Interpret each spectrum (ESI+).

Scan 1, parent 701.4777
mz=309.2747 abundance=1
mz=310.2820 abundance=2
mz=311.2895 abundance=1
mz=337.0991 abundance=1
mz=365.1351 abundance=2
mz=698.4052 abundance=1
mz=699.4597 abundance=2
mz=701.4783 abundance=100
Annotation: Best ion formula, uncertain: C36H70NaO11+. This scan alone may not settle the call. Elutes at 8.5 min.

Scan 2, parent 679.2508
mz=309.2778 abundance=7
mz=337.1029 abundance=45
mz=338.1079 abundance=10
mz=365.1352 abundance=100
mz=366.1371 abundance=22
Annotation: Formula candidates: C29H43O18+ (85% of fragment height). Elutes at 8.5 min.

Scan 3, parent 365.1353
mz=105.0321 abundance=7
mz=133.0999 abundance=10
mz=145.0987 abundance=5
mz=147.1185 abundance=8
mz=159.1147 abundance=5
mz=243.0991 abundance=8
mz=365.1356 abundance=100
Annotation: Best ion formula, uncertain: C20H22NaO5+. This scan alone may not settle the call. Elutes at 8.7 min.
Peak assignments: 147.1185: C11H15+; 243.0991: C13H16NaO3+; 365.1356: C20H22NaO5+ (precursor)

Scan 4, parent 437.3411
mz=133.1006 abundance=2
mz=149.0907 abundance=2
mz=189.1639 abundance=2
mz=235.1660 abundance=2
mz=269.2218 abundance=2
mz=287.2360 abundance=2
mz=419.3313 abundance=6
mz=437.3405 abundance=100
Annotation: The ion is C30H45O2+. This scan alone may not settle the call. Elutes at 8.9 min.
Peak assignments: 133.1006: C10H13+; 189.1639: C14H21+; 287.2360: C20H31O+; 419.3313: C30H43O+ (H2O lost); 437.3405: C30H45O2+ (precursor)
Ranked candidates for C30H44O2 [M+H]+: CC1CCC2(C)CCC3(C)C(=CC(=O)C4C5(C)C=CC(=O)C(C)(C)C5CCC43C)C2C1C (in silico) (0.10); CC1(C)CCC2(C)CCC3(C)C(=CC(=O)C4C5(C)C=CC(=O)C(C)(C)C5CCC43C)C2C1 (in silico) (0.06); CC1(C)CCC2(C)CCC3(C)C(C(=O)C=C4C5(C)C=CC(=O)C(C)(C)C5CCC43C)C2C1 (0.03); none of these (0.81)

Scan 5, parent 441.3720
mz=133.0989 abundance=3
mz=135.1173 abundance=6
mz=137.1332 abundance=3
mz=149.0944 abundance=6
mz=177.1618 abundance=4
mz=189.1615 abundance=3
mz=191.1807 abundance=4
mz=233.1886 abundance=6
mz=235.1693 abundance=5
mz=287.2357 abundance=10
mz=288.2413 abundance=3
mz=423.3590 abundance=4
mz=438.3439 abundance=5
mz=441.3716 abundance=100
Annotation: Likely 11-oxo-alpha-amyrin, CC1CCC2(C)CCC3(C)C(=CC(=O)C4C5(C)CCC(O)C(C)(C)C5CCC43C)C2C1C (C30H48O2, [M+H]+). Class: Prenol lipids. Elutes at 8.9 min.
Peak assignments: 135.1173: C10H15+; 137.1332: C10H17+; 191.1807: C14H23+; 233.1886: C16H25O+; 235.1693: C15H23O2+; 287.2357: C20H31O+; 423.3590: C30H47O+ (H2O lost); 441.3716: C30H49O2+ (precursor)
Ranked candidates for C30H48O2 [M+H]+: 11-oxo-alpha-amyrin, CC1CCC2(C)CCC3(C)C(=CC(=O)C4C5(C)CCC(O)C(C)(C)C5CCC43C)C2C1C (0.71); 11-oxo-beta-amyrin, CC1(C)CCC2(C)CCC3(C)C(=CC(=O)C4C5(C)CCC(O)C(C)(C)C5CCC43C)C2C1 (0.16); none of these (0.13)

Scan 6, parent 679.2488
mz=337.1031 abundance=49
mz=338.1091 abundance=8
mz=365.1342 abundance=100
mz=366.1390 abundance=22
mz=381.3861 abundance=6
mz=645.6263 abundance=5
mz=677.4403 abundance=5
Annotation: Formula candidates: C29H43O18+ (71% of fragment height); C33H40N2NaO12+ (71% of fragment height). Elutes at 9.2 min.

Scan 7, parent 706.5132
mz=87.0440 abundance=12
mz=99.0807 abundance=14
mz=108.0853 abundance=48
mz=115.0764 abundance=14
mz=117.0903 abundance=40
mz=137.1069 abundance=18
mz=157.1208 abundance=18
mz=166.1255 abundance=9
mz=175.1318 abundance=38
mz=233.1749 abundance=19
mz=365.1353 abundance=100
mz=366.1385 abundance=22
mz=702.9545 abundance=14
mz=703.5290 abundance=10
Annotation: Best ion formula, uncertain: C41H73NO6P+. This ion alone may not settle the call. Elutes at 9.2 min.

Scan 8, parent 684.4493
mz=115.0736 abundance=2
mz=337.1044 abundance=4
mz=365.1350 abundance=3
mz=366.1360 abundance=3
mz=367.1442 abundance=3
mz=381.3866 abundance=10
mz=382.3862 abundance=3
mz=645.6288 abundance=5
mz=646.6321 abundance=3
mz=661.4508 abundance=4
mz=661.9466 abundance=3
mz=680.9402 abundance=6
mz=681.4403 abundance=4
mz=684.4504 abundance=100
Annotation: Not annotated. Elutes at 9.2 min.

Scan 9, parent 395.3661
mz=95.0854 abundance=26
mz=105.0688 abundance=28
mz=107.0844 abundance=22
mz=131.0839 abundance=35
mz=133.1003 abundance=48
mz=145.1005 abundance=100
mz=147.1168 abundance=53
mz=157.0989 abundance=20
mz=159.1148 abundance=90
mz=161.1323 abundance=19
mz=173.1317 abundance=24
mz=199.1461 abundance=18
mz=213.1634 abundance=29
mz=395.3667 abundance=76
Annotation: Best ion formula, uncertain: C29H47+. Class: Steroids and steroid derivatives. Elutes at 9.2 min.
Peak assignments: 95.0854: C7H11+; 105.0688: C8H9+; 107.0844: C8H11+; 131.0839: C10H11+; 133.1003: C10H13+; 145.1005: C11H13+; 147.1168: C11H15+; 161.1323: C12H17+; 173.1317: C13H17+; 199.1461: C15H19+; 213.1634: C16H21+; 395.3667: C29H47+ (precursor)
Ranked candidates: Ikshusterol, CCC(CCC(C)C1CCC2C3C(O)C=C4CC(O)CCC4(C)C3CCC12C)C(C)C as [M+H-2H2O]+ (0.19); Stigmast-4-ene-3,6-diol, CCC(CCC(C)C1CCC2C3CC(O)C4=CC(O)CCC4(C)C3CCC12C)C(C)C as [M+H-2H2O]+ (0.04); CCC(CCC(C)C1CCC2C3C=CC4=CC=CCC4(C)C3CCC12C)C(C)C as [M+H]+ (0.04); none of these (0.73)

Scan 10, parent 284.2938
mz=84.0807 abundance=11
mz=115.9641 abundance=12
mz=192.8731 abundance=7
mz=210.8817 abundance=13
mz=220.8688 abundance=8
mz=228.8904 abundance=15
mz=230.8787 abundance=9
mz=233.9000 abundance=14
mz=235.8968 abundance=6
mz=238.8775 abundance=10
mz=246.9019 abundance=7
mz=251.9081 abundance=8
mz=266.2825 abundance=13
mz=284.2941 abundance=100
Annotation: Ion C18H38NO+, likely [M+H]+ of C18H37NO; structure open. Elutes at 9.3 min.

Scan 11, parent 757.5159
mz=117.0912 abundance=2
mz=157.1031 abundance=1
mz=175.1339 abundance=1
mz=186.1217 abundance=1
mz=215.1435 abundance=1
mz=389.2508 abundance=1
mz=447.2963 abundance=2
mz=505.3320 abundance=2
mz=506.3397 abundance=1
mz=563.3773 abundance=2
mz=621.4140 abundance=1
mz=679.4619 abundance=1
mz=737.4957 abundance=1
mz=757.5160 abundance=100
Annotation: Best ion formula, uncertain: C43H75NaO7P+. This ion alone may not settle the call. Elutes at 9.4 min.
Peak assignments: 117.0912: C6H13O2+; 157.1031: C12H13+; 175.1339: C9H19O3+; 447.2963: C25H45NaO3P+; 757.5160: C43H75NaO7P+ (precursor)

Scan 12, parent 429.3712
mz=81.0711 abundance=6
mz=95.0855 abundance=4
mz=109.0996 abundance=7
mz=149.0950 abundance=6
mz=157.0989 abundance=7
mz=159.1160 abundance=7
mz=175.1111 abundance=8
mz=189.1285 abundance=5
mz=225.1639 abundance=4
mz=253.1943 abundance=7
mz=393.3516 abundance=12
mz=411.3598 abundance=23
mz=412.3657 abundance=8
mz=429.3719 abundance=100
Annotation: Ion C29H49O2+, likely [M+H]+ of C29H48O2; structure open. Class: Steroids and steroid derivatives. Elutes at 9.4 min.
Peak assignments: 81.0711: C6H9+; 95.0855: C7H11+; 109.0996: C8H13+; 149.0950: C10H13O+; 159.1160: C12H15+; 175.1111: C12H15O+; 189.1285: C13H17O+; 225.1639: C17H21+; 393.3516: C29H45+ (2 H2O lost); 411.3598: C29H47O+ (H2O lost); 429.3719: C29H49O2+ (precursor)
Ranked candidates for C29H48O2 [M+H]+: CCC(CCC(C)C1CCC2C3C(=O)C=C4CC(O)CCC4(C)C3CCC12C)C(C)C (0.23); 6alpha-hydroxystigmast-4-en-3-one, CCC(CCC(C)C1CCC2C3CC(O)C4=CC(=O)CCC4(C)C3CCC12C)C(C)C (0.10); CCC(CCC(C)C1CCC2C3C(C=O)=C4CC(O)CCC4(C)C3CCC12C)C(C)C (0.05); none of these (0.62)

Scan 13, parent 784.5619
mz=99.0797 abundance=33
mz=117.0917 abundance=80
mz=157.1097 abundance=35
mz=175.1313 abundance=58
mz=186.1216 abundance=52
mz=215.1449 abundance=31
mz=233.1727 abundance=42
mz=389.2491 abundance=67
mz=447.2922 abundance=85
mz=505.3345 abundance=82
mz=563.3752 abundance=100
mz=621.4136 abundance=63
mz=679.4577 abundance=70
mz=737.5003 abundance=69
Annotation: Best ion formula, uncertain: C44H83NO6PS+. This scan alone may not settle the call. Elutes at 9.6 min.
Peak assignments: 99.0797: C6H11O+; 117.0917: C6H13O2+; 175.1313: C9H19O3+

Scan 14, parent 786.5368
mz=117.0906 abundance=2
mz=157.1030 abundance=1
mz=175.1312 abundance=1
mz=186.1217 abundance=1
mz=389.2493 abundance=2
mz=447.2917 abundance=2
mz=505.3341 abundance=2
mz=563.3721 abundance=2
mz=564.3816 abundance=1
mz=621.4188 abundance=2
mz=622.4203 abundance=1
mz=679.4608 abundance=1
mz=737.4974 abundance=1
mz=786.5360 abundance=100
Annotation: Best ion formula, uncertain: C44H78NNaO7P+. This ion alone may not settle the call. Elutes at 9.6 min.
Peak assignments: 117.0906: C6H13O2+; 157.1030: C12H13+; 175.1312: C9H19O3+; 786.5360: C44H78NNaO7P+ (precursor)

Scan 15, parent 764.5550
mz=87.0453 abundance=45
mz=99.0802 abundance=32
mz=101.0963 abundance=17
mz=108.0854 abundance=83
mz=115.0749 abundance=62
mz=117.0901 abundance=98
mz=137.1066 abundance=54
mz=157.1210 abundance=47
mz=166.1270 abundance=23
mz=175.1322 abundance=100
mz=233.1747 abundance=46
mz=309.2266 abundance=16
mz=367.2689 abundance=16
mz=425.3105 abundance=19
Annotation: A weak lead: PC O-36:6, C44H78NO7P, [M+H]+. This scan alone may not settle the call. Elutes at 9.6 min.
Peak assignments: 87.0453: C4H7O2+; 99.0802: C6H11O+; 101.0963: C6H13O+; 115.0749: C6H11O2+; 117.0901: C6H13O2+; 157.1210: C9H17O2+; 175.1322: C9H19O3+; 233.1747: C12H25O4+; 425.3105: C28H41O3+

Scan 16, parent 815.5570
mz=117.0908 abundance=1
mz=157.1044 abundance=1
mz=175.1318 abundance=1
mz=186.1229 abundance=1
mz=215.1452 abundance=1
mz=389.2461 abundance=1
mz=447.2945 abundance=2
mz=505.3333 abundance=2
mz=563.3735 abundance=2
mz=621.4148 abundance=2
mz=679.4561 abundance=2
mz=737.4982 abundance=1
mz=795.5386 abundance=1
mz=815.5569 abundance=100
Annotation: Best ion formula, uncertain: C46H81NaO8P+. This ion alone may not settle the call. Elutes at 9.8 min.

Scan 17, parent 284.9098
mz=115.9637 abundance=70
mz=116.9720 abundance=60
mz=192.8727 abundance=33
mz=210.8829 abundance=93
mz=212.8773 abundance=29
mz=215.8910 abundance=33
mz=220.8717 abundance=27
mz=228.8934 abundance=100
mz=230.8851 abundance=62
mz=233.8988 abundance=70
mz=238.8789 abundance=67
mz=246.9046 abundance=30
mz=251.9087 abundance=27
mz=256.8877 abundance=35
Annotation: Likely inorganic or metal-containing ion. Elutes at 10.4 min.

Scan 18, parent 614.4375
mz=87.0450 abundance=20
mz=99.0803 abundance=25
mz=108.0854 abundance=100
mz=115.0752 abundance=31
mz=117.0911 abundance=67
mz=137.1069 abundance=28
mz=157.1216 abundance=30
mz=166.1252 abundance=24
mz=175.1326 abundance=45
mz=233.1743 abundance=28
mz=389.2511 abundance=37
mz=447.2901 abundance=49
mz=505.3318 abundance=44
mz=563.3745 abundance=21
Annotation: Low-mass fragments fit 87.0450 C4H7O2+. Elutes at 10.7 min.

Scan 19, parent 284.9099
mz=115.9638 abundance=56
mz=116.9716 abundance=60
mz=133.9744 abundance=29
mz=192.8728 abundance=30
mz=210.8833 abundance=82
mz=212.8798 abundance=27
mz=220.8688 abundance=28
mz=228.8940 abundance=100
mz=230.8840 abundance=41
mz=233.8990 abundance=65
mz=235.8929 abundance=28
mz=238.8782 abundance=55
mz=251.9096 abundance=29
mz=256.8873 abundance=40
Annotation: Likely inorganic or metal-containing ion. Elutes at 11.0 min.

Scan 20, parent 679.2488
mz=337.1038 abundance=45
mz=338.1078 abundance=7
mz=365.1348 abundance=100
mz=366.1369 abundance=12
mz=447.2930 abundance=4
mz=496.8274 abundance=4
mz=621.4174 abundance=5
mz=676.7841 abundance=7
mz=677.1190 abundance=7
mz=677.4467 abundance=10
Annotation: Formula candidates: C29H43O18+ (62% of fragment height). Elutes at 11.2 min.

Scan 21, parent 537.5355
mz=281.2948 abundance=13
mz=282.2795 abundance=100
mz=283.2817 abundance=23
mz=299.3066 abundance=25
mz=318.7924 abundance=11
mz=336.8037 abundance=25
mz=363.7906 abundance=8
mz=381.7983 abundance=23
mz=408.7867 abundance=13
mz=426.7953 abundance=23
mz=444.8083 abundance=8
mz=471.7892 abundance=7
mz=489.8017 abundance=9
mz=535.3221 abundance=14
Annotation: [M+H]+ of C34H68N2O2; a weak lead is N-[2-(hexadecanoylamino)ethyl]hexadecanamide, CCCCCCCCCCCCCCCC(=O)NCCNC(=O)CCCCCCCCCCCCCCC or something close to it. Class: Fatty Acyls. Elutes at 11.3 min.
Peak assignments: 281.2948: C18H37N2+; 282.2795: C18H36NO+; 299.3066: C18H39N2O+
Ranked candidates for C34H68N2O2 [M+H]+: N-[2-(hexadecanoylamino)ethyl]hexadecanamide, CCCCCCCCCCCCCCCC(=O)NCCNC(=O)CCCCCCCCCCCCCCC (0.65); none of these (0.35)

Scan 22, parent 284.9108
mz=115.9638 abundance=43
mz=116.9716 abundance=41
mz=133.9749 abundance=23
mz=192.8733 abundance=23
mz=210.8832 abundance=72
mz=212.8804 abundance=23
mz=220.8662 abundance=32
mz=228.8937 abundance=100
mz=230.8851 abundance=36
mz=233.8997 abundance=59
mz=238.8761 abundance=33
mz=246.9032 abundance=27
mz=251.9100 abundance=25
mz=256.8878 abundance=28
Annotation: Likely inorganic or metal-containing ion. Elutes at 11.5 min.

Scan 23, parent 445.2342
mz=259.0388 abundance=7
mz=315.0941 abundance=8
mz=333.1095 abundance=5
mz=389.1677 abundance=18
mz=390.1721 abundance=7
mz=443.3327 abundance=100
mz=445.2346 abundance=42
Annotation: Best ion formula, uncertain: C20H39NaO7P+. This ion alone may not settle the call. Much of the strong signal is not assigned to this ion. Elutes at 11.7 min.

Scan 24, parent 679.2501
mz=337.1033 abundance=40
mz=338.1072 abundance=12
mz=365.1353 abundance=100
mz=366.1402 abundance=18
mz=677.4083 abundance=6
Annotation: Formula candidates: C29H43O18+ (91% of fragment height). Elutes at 11.9 min.

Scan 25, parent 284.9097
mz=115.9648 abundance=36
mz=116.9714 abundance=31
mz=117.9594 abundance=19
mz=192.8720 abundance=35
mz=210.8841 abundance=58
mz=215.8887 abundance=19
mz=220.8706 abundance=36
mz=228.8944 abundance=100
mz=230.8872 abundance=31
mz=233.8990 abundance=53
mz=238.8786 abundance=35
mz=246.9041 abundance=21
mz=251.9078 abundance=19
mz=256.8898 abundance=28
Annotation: Likely inorganic or metal-containing ion. Elutes at 12.1 min.

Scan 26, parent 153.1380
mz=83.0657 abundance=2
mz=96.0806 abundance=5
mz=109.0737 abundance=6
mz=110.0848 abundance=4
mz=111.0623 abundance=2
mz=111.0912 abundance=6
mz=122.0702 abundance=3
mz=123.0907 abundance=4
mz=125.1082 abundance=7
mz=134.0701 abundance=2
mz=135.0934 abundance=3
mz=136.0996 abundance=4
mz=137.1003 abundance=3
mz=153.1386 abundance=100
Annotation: The ion is C9H17N2+. This scan alone may not settle the call. Elutes at 12.2 min.

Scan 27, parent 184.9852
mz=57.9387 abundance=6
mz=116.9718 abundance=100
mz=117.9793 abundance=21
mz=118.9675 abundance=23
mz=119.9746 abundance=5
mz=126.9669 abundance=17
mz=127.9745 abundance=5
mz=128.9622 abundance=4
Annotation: Likely inorganic or metal-containing ion. Elutes at 12.2 min.

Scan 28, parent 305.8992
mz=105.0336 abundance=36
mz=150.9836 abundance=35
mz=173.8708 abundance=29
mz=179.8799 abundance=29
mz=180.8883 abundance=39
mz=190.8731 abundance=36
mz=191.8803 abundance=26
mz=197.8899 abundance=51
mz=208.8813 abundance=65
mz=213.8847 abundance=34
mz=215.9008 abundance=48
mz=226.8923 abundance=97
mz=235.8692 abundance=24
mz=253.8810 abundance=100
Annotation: Likely inorganic or metal-containing ion. Elutes at 12.4 min.

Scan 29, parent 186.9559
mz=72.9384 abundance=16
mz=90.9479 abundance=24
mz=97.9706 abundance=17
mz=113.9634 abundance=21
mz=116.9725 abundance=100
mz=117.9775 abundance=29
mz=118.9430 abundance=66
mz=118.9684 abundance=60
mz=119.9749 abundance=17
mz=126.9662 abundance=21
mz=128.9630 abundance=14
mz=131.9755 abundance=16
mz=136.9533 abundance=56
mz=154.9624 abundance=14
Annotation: Likely inorganic or metal-containing ion. Elutes at 12.4 min.

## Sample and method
Source: Homo sapiens
Instrument: maXis
Preparation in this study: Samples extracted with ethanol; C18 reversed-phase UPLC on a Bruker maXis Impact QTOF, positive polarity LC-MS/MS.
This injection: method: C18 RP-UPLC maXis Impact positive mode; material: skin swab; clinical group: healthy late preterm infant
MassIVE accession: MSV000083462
